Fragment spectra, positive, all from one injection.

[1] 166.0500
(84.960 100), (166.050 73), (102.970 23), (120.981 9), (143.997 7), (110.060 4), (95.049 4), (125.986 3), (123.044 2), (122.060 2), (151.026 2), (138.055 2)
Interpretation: Probably not a sample metabolite as such: calcium adduct ion, CaC2H12N3O3+. (p = 0.59). tR 2.7 min.

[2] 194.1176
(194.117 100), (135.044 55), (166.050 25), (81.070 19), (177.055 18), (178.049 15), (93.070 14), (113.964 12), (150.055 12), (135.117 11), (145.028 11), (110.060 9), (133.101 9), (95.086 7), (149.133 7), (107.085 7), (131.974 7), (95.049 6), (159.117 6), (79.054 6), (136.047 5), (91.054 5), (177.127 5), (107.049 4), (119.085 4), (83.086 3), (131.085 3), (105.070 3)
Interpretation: Ion C11H16NO2+, likely [M+H]+ of C11H15NO2; structure open. (p = 0.84). tR 2.7 min.
Peak formulas, by exact mass: 79.054 = C6H7+; 81.070 = C6H9+; 83.086 = C6H11+; 91.054 = C7H7+; 93.070 = C7H9+; 95.049 = C6H7O+; 95.086 = C7H11+; 105.070 = C8H9+; 107.049 = C7H7O+; 107.085 = C8H11+; 110.060 = C6H8NO+; 119.085 = C9H11+; 131.085 = C10H11+; 135.044 = C8H7O2+; 135.117 = C10H15+; 150.055 = C8H8NO2+; 194.117 = precursor

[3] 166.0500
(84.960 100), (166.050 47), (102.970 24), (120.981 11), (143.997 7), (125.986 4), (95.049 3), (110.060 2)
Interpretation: Probably not a sample metabolite as such: calcium adduct ion, CaC2H12N3O3+. (p = 0.59). tR 2.8 min.

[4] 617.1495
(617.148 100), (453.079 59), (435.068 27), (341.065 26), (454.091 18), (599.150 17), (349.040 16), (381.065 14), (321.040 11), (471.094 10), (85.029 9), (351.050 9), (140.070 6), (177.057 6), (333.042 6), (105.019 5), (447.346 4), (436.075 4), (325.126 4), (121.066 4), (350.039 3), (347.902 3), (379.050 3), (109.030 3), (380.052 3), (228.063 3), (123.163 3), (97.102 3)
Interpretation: [M+Na]+ of C27H30O15; probably 2''-O-rhamnosylisoorietin, CC1OC(OC2C(c3c(O)cc4oc(-c5ccc(O)c(O)c5)cc(=O)c4c3O)OC(CO)C(O)C2O)C(O)C(O)C1O or a near isomer. (p = 0.86). tR 2.8 min.
Peak formulas, by exact mass: 85.029 = C4H5O2+; 97.102 = C7H13+; 105.019 = C3H5O4+; 325.126 = C14H22NaO7+; 333.042 = C10H14NaO11+; 351.050 = C19H11O7+; 435.068 = C21H16NaO9+; 453.079 = C21H18NaO10+; 471.094 = C23H19O11+; 617.148 = precursor
Ranked candidates for C27H30O15 [M+Na]+: 2''-O-rhamnosylisoorietin, CC1OC(OC2C(c3c(O)cc4oc(-c5ccc(O)c(O)c5)cc(=O)c4c3O)OC(CO)C(O)C2O)C(O)C(O)C1O, p=0.35; Orientin 2''-O-rhamnoside, CC1OC(OC2C(c3c(O)cc(O)c4c(=O)cc(-c5ccc(O)c(O)c5)oc34)OC(CO)C(O)C2O)C(O)C(O)C1O, p=0.07; CC1OC(OC2C(c3c(O)cc(O)c4c(=O)c(O)c(-c5ccc(O)cc5)oc34)OC(CO)C(O)C2O)C(O)C(O)C1O, p=0.05; not listed, p=0.53

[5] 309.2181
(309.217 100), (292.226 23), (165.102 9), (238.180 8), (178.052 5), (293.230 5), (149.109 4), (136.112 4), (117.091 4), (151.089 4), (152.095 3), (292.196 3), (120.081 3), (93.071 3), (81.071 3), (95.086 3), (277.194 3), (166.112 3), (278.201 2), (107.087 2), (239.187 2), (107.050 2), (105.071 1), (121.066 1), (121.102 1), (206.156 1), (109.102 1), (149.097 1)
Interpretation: Tentative composition C17H29N2O3+. This scan alone may not settle the call. tR 2.9 min.

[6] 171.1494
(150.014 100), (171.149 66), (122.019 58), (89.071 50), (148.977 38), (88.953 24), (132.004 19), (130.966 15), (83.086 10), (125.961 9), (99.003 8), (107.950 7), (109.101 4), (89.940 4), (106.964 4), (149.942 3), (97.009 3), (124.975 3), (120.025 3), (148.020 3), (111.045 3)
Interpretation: Tentative composition C9H19N2O+. This spectrum alone may not be enough to confirm it. Some main peaks are unassigned, so the spectrum may be mixed. tR 3.0 min.

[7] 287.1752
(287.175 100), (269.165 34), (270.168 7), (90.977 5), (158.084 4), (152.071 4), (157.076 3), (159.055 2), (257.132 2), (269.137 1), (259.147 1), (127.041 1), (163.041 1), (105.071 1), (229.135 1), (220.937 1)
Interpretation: Tentative composition C17H23N2O2+. (p = 0.51). tR 3.0 min.
Peak formulas, by exact mass: 152.071 = C8H10NO2+; 157.076 = C10H9N2+; 158.084 = C10H10N2+•; 159.055 = C9H7N2O+; 269.165 = C17H21N2O+; 287.175 = precursor

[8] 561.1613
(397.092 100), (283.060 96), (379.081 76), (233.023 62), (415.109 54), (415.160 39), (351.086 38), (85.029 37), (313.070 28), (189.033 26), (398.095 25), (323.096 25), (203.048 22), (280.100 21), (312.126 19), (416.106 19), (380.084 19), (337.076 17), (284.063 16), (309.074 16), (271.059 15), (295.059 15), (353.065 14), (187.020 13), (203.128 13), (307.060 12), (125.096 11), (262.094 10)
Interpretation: [M+H]+ of C27H28O13; probably cassiaoccidentalin A, CC1OC(c2c(O)cc3oc(-c4ccc(O)cc4)cc(=O)c3c2O)C(OC2OC(C)C(O)C(O)C2O)C(=O)C1O or a near isomer. Likely class: Flavonoids. (p = 0.76). tR 3.0 min.
Peak formulas, by exact mass: 85.029 = C4H5O2+; 125.096 = C8H13O+; 203.128 = C10H19O4+; 271.059 = C15H11O5+; 283.060 = C16H11O5+; 295.059 = C17H11O5+; 307.060 = C18H11O5+; 309.074 = C18H13O5+; 313.070 = C17H13O6+; 323.096 = C12H19O10+; 337.076 = C12H17O11+; 351.086 = C20H15O6+; 353.065 = C19H13O7+; 379.081 = C21H15O7+; 397.092 = C21H17O8+

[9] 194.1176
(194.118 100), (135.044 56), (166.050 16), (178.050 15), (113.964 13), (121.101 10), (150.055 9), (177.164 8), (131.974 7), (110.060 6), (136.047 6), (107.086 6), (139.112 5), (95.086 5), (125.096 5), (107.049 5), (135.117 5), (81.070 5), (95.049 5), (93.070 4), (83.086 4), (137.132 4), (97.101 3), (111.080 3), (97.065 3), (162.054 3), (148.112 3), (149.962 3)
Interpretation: Tentative composition C11H16NO2+. (p = 0.79). tR 3.0 min.
Peak formulas, by exact mass: 81.070 = C6H9+; 83.086 = C6H11+; 93.070 = C7H9+; 95.049 = C6H7O+; 95.086 = C7H11+; 97.065 = C6H9O+; 97.101 = C7H13+; 107.049 = C7H7O+; 107.086 = C8H11+; 110.060 = C6H8NO+; 111.080 = C7H11O+; 125.096 = C8H13O+; 135.044 = C8H7O2+; 135.117 = C10H15+; 139.112 = C9H15O+; 148.112 = C10H14N+; 150.055 = C8H8NO2+; 194.118 = precursor

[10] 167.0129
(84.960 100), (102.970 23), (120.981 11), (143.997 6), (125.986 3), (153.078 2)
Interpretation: Likely inorganic or metal-containing ion. (p = 0.80). tR 3.1 min.

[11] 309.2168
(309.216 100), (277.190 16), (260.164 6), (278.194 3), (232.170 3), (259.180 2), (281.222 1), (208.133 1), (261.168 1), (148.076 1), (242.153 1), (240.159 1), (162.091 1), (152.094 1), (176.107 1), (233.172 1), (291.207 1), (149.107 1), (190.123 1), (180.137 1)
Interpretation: Tentative composition C17H29N2O3+. This scan alone may not settle the call. (p = 0.70). tR 3.1 min.
Peak formulas, by exact mass: 148.076 = C9H10NO+; 162.091 = C10H12NO+; 176.107 = C11H14NO+; 208.133 = C12H18NO2+; 232.170 = C15H22NO+; 240.159 = C13H22NO3+; 242.153 = C16H20NO+; 259.180 = C16H23N2O+; 260.164 = C16H22NO2+; 277.190 = C16H25N2O2+; 281.222 = C16H29N2O2+; 309.216 = precursor

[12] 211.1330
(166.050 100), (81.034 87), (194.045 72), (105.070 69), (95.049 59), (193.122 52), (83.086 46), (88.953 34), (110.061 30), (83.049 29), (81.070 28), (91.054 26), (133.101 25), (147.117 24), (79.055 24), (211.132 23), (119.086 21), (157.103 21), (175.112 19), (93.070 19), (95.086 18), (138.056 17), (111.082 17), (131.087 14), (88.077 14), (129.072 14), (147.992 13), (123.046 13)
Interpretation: The ion is C12H19O3+. (p = 0.99). tR 3.1 min.
Peak formulas, by exact mass: 79.055 = C6H7+; 81.034 = C5H5O+; 81.070 = C6H9+; 83.049 = C5H7O+; 83.086 = C6H11+; 91.054 = C7H7+; 93.070 = C7H9+; 95.049 = C6H7O+; 95.086 = C7H11+; 105.070 = C8H9+; 119.086 = C9H11+; 147.117 = C11H15+; 175.112 = C12H15O+; 193.122 = C12H17O2+; 211.132 = precursor

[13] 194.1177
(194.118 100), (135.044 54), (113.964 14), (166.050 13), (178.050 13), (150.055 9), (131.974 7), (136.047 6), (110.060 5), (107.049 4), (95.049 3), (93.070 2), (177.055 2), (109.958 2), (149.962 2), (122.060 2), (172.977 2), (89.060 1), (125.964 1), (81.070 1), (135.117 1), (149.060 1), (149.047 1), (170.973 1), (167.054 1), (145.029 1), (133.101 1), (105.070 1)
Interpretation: Ion C11H16NO2+, likely [M+H]+ of C11H15NO2; structure open. (p = 0.73). tR 3.2 min.
Peak formulas, by exact mass: 93.070 = C7H9+; 95.049 = C6H7O+; 107.049 = C7H7O+; 110.060 = C6H8NO+; 135.044 = C8H7O2+; 150.055 = C8H8NO2+; 194.118 = precursor

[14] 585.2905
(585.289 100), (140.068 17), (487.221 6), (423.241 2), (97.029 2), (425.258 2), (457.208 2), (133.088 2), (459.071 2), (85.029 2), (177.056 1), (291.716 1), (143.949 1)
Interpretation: Low-mass fragments fit 97.029 C5H5O2+, 85.029 C4H5O2+. tR 3.2 min.

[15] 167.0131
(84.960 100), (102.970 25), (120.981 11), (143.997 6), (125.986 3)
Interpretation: Likely inorganic or metal-containing ion. (p = 0.80). tR 3.2 min.

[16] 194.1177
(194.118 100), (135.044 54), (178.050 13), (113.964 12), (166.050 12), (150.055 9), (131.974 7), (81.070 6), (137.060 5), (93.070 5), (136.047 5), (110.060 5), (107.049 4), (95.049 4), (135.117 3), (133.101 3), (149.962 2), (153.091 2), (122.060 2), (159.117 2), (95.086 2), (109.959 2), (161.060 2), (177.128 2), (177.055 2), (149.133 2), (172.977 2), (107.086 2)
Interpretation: Ion C11H16NO2+, likely [M+H]+ of C11H15NO2; structure open. (p = 0.71). tR 3.3 min.
Peak formulas, by exact mass: 81.070 = C6H9+; 93.070 = C7H9+; 95.049 = C6H7O+; 107.049 = C7H7O+; 110.060 = C6H8NO+; 135.044 = C8H7O2+; 135.117 = C10H15+; 137.060 = C8H9O2+; 150.055 = C8H8NO2+; 194.118 = precursor

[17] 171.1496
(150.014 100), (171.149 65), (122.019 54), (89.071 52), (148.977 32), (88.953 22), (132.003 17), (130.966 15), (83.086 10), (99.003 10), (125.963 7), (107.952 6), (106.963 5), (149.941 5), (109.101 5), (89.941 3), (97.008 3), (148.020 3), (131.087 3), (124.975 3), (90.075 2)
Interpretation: Tentative composition C9H19N2O+. This spectrum alone may not be enough to confirm it. Some main peaks are unassigned, so the spectrum may be mixed. tR 3.3 min.

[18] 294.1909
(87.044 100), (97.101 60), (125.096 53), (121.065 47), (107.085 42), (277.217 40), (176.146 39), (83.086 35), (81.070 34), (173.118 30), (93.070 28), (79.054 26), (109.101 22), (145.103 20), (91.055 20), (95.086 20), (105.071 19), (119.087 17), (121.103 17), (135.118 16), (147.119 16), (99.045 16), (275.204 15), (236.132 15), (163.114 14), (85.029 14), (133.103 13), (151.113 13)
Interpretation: Tentative composition C13H28NO6+. (p = 0.66). tR 3.3 min.
Peak formulas, by exact mass: 79.054 = C6H7+; 81.070 = C6H9+; 83.086 = C6H11+; 85.029 = C4H5O2+; 87.044 = C4H7O2+; 91.055 = C7H7+; 93.070 = C7H9+; 95.086 = C7H11+; 97.101 = C7H13+; 99.045 = C5H7O2+; 107.085 = C8H11+; 109.101 = C8H13+; 121.065 = C8H9O+; 125.096 = C8H13O+; 173.118 = C9H17O3+

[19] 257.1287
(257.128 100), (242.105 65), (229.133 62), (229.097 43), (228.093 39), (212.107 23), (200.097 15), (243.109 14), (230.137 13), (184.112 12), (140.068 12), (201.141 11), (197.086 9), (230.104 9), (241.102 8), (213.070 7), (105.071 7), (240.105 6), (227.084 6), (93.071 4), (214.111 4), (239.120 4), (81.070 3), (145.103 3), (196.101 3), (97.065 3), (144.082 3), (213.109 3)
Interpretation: The ion is C15H17N2O2+. This scan alone may not settle the call. (p = 0.95). tR 3.3 min.
Peak formulas, by exact mass: 81.070 = C6H9+; 93.071 = C7H9+; 97.065 = C6H9O+; 184.112 = C13H14N+; 212.107 = C14H14NO+; 229.097 = C13H13N2O2+; 229.133 = C14H17N2O+; 230.104 = C13H14N2O2+•; 242.105 = C14H14N2O2+•; 257.128 = precursor

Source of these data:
Sample origin: Zea mays with Bacillus subtilis
Mass spectrometer: Q-Exactive
Preparation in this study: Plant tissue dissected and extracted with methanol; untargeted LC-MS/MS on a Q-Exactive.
Extract: methanol
Treatment: Bacillus subtilis inoculation
Material: corn plant tissue
Data set: Corn-Bacillus Interaction V
Keywords: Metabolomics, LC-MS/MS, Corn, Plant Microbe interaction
